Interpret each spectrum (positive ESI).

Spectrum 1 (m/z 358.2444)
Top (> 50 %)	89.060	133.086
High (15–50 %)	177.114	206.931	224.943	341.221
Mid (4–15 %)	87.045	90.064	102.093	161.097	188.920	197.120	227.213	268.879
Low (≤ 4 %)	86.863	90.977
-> Low-mass fragments fit 89.060 C4H9O2+, 87.045 C4H7O2+. Possible markers: 89.060 (polyethylene glycol unit). tR 2.1 min.

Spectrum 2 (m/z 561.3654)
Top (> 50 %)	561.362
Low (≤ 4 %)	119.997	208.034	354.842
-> Composition C27H54NaO10+; not identified further. This ion alone may not settle the call. tR 4.3 min.

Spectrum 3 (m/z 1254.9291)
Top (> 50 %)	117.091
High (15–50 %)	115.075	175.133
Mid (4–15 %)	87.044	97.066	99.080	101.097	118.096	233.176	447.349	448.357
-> [M+NH4]+ of C63H128O22, probably CC(O)COC(C)COC(C)COC(C)COC(C)COC(C)COC(C)COC(C)COC(C)COC(C)COC(C)COC(C)COC(C)COC(C)COC(C)COC(C)COC(C)COC(C)COC(C)COC(C)COC(C)CO. tR 5.8 min.
Candidates for C63H128O22 [M+NH4]+, with the chance of each: CC(O)COC(C)COC(C)COC(C)COC(C)COC(C)COC(C)COC(C)COC(C)COC(C)COC(C)COC(C)COC(C)COC(C)COC(C)COC(C)COC(C)COC(C)COC(C)COC(C)COC(C)CO 76%; none of these 24%

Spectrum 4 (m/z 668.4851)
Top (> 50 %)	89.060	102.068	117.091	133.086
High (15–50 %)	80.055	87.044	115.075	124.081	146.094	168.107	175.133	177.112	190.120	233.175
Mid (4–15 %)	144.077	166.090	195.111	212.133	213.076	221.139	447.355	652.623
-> Low-mass fragments fit 89.060 C4H9O2+, 87.044 C4H7O2+. Possible markers: 89.060 (polyethylene glycol unit). tR 6.6 min.

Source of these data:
Organism or sample type: Zea mays
Acquired on: Q-Exactive
Preparation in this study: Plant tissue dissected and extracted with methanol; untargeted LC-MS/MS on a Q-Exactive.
Material: corn plant tissue
Treatment: untreated control
Extract: methanol
Data set: Corn-Bacillus Interaction V
Tags: Metabolomics, LC-MS/MS, Corn, Plant Microbe interaction
Accession: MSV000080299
